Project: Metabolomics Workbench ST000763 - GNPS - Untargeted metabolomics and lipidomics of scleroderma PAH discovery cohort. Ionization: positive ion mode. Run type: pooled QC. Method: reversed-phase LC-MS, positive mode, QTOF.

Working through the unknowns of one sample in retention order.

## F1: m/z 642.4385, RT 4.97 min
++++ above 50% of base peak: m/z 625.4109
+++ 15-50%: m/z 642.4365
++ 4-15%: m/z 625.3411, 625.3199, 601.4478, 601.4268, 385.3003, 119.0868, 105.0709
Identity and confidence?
Ion formula probably C38H60NO7+.
Fragment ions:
642.4365 precursor
625.4109 C38H57O7+ (NH3 lost)
119.0868 C9H11+
105.0709 C8H9+
Structure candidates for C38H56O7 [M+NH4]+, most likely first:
CCCCCCCCCCCCCCCC(=O)OCC(O)C1OC(c2ccc(C)cc2)OC2COC(c3ccc(C)cc3)OC21 (in silico) 0.10
not listed 0.90

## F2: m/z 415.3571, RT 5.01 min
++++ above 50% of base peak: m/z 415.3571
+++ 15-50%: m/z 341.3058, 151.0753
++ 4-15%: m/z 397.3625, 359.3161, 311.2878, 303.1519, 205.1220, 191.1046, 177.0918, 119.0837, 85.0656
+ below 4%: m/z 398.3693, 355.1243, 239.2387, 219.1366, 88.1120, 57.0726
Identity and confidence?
Ion formula C28H47O2+; adduct and structure open. This scan alone may not settle the call.

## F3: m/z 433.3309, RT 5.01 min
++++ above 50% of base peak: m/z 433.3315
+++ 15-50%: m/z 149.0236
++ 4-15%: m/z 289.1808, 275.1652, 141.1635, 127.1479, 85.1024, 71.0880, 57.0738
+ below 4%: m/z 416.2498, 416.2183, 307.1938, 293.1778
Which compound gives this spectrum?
C27H45O4+; most likely C27H44O4 as [M+H]+. No structure assigned. Class: Benzene and substituted derivatives.
Fragment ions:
433.3315 precursor
289.1808 C18H25O3+
275.1652 C17H23O3+
149.0236 C8H5O3+
141.1635 C10H21+
127.1479 C9H19+
85.1024 C6H13+
Structure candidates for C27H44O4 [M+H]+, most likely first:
2-O-decyl 1-O-nonyl benzene-1,2-dicarboxylate, CCCCCCCCCCOC(=O)c1ccccc1C(=O)OCCCCCCCCC 0.30
CC(C)CCCCCCCOC(=O)c1ccccc1C(=O)OCCCCCCC(C)C 0.03
CC(CCCOC(=O)c1ccccc1C(=O)OCCC(C)CC(C)(C)C)CC(C)(C)C (in silico) 0.03
not listed 0.64

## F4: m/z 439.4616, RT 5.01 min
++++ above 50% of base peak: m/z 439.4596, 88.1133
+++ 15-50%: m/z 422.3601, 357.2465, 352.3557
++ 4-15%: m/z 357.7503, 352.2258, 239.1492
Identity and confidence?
Ion formula C28H59N2O+; adduct and structure open. This scan alone may not settle the call.
Fragment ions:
439.4596 precursor
352.3557 C23H46NO+ (C5H13N lost)
88.1133 C5H14N+

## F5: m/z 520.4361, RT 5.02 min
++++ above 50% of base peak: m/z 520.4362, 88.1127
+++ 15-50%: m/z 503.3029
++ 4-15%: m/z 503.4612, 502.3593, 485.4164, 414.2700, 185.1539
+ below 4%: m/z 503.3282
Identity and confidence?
Fragments with one fitting formula: 88.1127 C5H14N+. Candidate ion formulas, none certain: C32H58NO4+, score 0.23.

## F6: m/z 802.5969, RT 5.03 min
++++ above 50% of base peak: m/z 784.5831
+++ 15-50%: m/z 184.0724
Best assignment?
C44H85NO9P+; most likely C44H84NO9P as [M+H]+. No structure assigned. Class: Glycerophospholipids.
Fragment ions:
784.5831 C44H83NO8P+ (H2O lost)
184.0724 C5H15NO4P+

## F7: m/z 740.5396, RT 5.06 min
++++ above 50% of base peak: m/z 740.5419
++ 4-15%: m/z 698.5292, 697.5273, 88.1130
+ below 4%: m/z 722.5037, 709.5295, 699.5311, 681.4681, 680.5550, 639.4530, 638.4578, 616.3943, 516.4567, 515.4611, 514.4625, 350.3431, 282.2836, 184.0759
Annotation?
Precursor loses C2H2O to 698.5292. Fragments with one fitting formula: 88.1130 C5H14N+.

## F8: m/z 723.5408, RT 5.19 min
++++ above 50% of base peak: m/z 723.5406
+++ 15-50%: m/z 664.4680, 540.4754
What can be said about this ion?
A weak lead: SM 34:2;O2, C39H77N2O6P, [M+Na]+.
Fragment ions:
723.5406 precursor
664.4680 C36H68NNaO6P+ (C3H9N lost)

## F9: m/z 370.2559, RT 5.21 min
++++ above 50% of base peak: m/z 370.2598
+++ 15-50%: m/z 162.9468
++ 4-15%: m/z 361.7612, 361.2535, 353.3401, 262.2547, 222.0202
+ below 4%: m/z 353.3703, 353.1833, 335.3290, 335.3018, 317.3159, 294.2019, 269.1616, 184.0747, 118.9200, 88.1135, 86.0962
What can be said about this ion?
Fragments with one fitting formula: 88.1135 C5H14N+, 86.0962 C5H12N+.

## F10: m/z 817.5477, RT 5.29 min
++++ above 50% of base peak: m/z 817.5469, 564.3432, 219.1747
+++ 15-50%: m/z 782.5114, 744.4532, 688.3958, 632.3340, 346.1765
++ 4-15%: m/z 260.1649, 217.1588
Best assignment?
C48H73N4O7+; most likely C48H69N3O7 as [M+NH4]+. No structure assigned.
Fragment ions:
817.5469 precursor
782.5114 C48H68N3O6+ (H2O + NH3 lost)
688.3958 C40H54N3O7+
632.3340 C36H46N3O7+
564.3432 C33H46N3O5+
346.1765 C18H24N3O4+
260.1649 C16H22NO2+
219.1747 C15H23O+
217.1588 C15H21O+
Structure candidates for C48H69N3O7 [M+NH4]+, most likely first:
CC(C)(C)c1cc(Cn2c(=O)n(Cc3cc(C(C)(C)C)c(O)c(C(C)(C)C)c3)c(=O)n(C(O)c3cc(C(C)(C)C)c(O)c(C(C)(C)C)c3)c2=O)cc(C(C)(C)C)c1O (in silico) 0.12
CC(C)(C)c1cc(Cn2c(=O)n(Cc3cc(C(C)(C)C)c(O)c(C(C)(C)C)c3)c(=O)n(Cc3cc(C(C)(C)C)c(O)c(C(C)(C)CO)c3)c2=O)cc(C(C)(C)C)c1O (in silico) 0.04
not listed 0.84

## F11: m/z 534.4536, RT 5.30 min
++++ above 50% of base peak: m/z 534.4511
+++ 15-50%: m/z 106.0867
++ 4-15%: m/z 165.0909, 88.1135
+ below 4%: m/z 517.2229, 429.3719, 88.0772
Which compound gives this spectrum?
Ion formula probably C33H60NO4+. This scan alone may not settle the call.
Fragment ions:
534.4511 precursor
429.3719 C29H49O2+
165.0909 C10H13O2+
106.0867 C4H12NO2+

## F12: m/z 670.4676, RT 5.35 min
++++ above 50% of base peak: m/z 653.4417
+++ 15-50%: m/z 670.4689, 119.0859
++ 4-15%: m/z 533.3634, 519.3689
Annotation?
C40H64NO7+; most likely C40H60O7 as [M+NH4]+. No structure assigned.
Fragment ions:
670.4689 precursor
653.4417 C40H61O7+ (NH3 lost)
519.3689 C31H51O6+
119.0859 C9H11+
Structure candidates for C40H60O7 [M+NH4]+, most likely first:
CCCCCCCCCCCCCCCCCC(=O)OCC(O)C1OC(c2ccc(C)cc2)OC2COC(c3ccc(C)cc3)OC21 0.30
CCCCCCCCCCCCCCCCCC(=O)OCC(O)C1OC(c2ccc(C)c(C)c2)OC2COC(c3ccccc3)OC21 (in silico) 0.03
CCCCCCCCCCCCCCCC(=O)OCC(O)C1OC(c2ccc(CC)cc2)OC2COC(c3ccc(CC)cc3)OC21 (in silico) 0.03
not listed 0.64

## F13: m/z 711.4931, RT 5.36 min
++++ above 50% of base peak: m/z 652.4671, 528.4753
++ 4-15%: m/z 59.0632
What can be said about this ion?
Ion formula probably C42H67N2O7+. Another ion of the same compound would help confirm this.
Fragment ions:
652.4671 C41H64O6+•

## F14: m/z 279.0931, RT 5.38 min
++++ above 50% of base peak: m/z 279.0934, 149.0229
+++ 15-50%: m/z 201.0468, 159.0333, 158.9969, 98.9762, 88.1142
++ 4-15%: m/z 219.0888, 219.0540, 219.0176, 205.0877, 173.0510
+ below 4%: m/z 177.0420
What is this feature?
Ion formula C18H16OP+; adduct and structure open. Some main peaks are unassigned, so the spectrum may be mixed.

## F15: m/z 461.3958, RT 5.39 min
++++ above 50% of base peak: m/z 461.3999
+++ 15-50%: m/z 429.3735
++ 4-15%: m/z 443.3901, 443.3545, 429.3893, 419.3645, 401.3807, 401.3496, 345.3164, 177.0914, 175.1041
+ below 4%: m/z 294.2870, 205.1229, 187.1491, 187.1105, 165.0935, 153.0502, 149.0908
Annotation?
Ion formula probably C30H53O3+. This scan alone may not settle the call.
Fragment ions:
461.3999 precursor
443.3901 C30H51O2+ (H2O lost)
429.3735 C29H49O2+ (CH4O lost)
401.3807 C28H49O+ (C2H4O2 lost)
345.3164 C24H41O+
205.1229 C13H17O2+
187.1491 C14H19+
177.0914 C11H13O2+
